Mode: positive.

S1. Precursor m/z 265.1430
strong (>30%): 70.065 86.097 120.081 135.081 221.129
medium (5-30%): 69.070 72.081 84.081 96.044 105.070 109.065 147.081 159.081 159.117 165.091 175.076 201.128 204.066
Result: Mass differences fit CH2O2 + H2O to 201.128. Fragments with one fitting formula: 165.091 C10H13O2+, 159.117 C12H15+, 135.081 C9H11O+, 120.081 C8H10N+, 109.065 C7H9O+, 105.070 C8H9+, 86.097 C5H12N+, 84.081 C5H10N+, 72.081 C4H10N+, 70.065 C4H8N+, 69.070 C5H9+. No formula scored well. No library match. Observed at 114 s.

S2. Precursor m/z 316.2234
strong (>30%): 72.081 [C4H10N+] 171.149 [C9H19N2O+]
medium (5-30%): 70.065 [C4H8N+] 86.097 [C5H12N+] 87.044 [C4H7O2+] 116.071 [C5H10NO2+] 130.050 [C5H8NO3+] 156.066 [C7H10NO3+] 172.153 173.129 [C8H17N2O2+] 199.145 [C10H19N2O2+] 217.155 [C10H21N2O3+]
weak (<5%): 73.084 84.081 129.103 186.040 199.181 200.148
Result: [M+H]+ of C15H29N3O4; probably CC(C)C(N)C(=O)NC(C(=O)NC(C(=O)O)C(C)C)C(C)C or a near isomer. Class: Polypeptides. Observed at 111 s.
Possible structures for C15H29N3O4 [M+H]+ (probability): CC(C)C(N)C(=O)NC(C(=O)NC(C(=O)O)C(C)C)C(C)C, p=0.70; something else, p=0.30

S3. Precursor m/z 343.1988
strong (>30%): 70.065 [C4H8N+] 86.097 [C5H12N+] 89.060 [C4H9O2+] 116.071 [C5H10NO2+] 200.140 [C9H18N3O2+]
medium (5-30%): 72.081 [C4H10N+] 81.034 [C5H5O+] 84.081 [C5H10N+] 87.044 [C4H7O2+] 120.081 [C8H10N+] 133.086 [C6H13O3+] 141.103 [C7H13N2O+] 155.118 [C8H15N2O+] 175.119 [C6H15N4O2+] 181.050 [C9H9O4+] 183.113 [C9H15N2O2+] 201.124 [C9H17N2O3+] 228.134 [C10H18N3O3+]
Result: C15H27N4O5+; most likely C15H26N4O5 as [M+H]+. No structure assigned. Observed at 112 s.

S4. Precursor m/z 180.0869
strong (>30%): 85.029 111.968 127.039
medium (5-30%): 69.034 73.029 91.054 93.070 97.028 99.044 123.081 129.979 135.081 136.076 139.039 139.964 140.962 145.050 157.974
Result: C6H14NO5+; most likely C6H10O5 as [M+NH4]+. No structure assigned. Some main peaks are unassigned, so the spectrum may be mixed. Observed at 111 s.

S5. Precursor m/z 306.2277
strong (>30%): 70.065 72.081 84.081 86.097 96.044 114.055 115.087 116.071 120.081 143.082 146.118 166.086 [C9H12NO2+] 209.154 [C13H21O2+]
medium (5-30%): 69.070 [C5H9+] 97.065 [C6H9O+] 109.101 [C8H13+] 130.087 227.164 [C13H23O3+]
Result: Ion formula C15H32NO5+; adduct and structure open. A better scan would help confirm this. Observed at 111 s.

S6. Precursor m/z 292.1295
strong (>30%): 167.082 [C8H11N2O2+] 188.071 [C11H10NO2+] 205.097 [C11H13N2O2+]
medium (5-30%): 60.045 [C2H6NO+] 70.065 [C4H8N+] 83.049 [C5H7O+] 86.097 [C5H12N+] 96.044 [C5H6NO+] 114.055 [C5H8NO2+] 115.050 [C4H7N2O2+] 116.071 [C5H10NO2+] 131.053 132.081 [C9H10N+] 146.060 [C9H8NO+] 189.074 246.124 [C13H16N3O2+] 248.091 [C13H14NO4+] 292.130 [C14H18N3O4+ (precursor)]
Result: [M+H]+ of C14H17N3O4; probably NC(CO)C(=O)NC(Cc1c[nH]c2ccccc12)C(=O)O or a near isomer. Observed at 112 s.
Possible structures for C14H17N3O4 [M+H]+ (probability): NC(CO)C(=O)NC(Cc1c[nH]c2ccccc12)C(=O)O, p=0.73; something else, p=0.27

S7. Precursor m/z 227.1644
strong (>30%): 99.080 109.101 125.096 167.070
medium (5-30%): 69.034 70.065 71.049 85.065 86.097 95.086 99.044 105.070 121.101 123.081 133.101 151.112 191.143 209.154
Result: Mass differences fit H2O to 209.154, 2 H2O to 191.143. Fragments with one fitting formula: 151.112 C10H15O+, 125.096 C8H13O+, 123.081 C8H11O+, 121.101 C9H13+, 109.101 C8H13+, 99.080 C6H11O+, 99.044 C5H7O2+, 95.086 C7H11+, 85.065 C5H9O+, 71.049 C4H7O+, 69.034 C4H5O+. No formula scored well. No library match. Observed at 113 s.

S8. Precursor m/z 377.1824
strong (>30%): 116.071 [C5H10NO2+] 120.081 [C8H10N+] 262.119 [C13H16N3O3+]
medium (5-30%): 70.065 [C4H8N+] 72.081 [C4H10N+] 74.060 [C3H8NO+] 84.081 [C5H10N+] 86.097 [C5H12N+] 110.071 [C5H8N3+] 129.102 [C6H13N2O+] 136.076 [C8H10NO+] 181.050 [C9H9O4+] 187.087 [C11H11N2O+] 196.061 [C9H10NO4+] 217.097 [C12H13N2O2+] 235.144 [C13H19N2O2+] 245.092 [C13H13N2O3+] 323.197
Result: [M+H]+ of C18H24N4O5; a weak lead is Phe-Asn-Pro, NC(=O)CC(NC(=O)C(N)Cc1ccccc1)C(=O)N1CCCC1C(=O)O or something close to it. Class: Carboxylic acids and derivatives. Observed at 114 s.
Possible structures for C18H24N4O5 [M+H]+ (probability): Phe-Asn-Pro, NC(=O)CC(NC(=O)C(N)Cc1ccccc1)C(=O)N1CCCC1C(=O)O, p=0.65; Asn-Phe-Pro, NC(=O)CC(N)C(=O)NC(Cc1ccccc1)C(=O)N1CCCC1C(=O)O, p=0.08; something else, p=0.27

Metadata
Species: Homo sapiens
MS platform: Q Exactive
Study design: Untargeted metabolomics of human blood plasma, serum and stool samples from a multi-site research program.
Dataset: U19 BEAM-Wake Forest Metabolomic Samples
Keywords: Serum, Plasma, Fecal
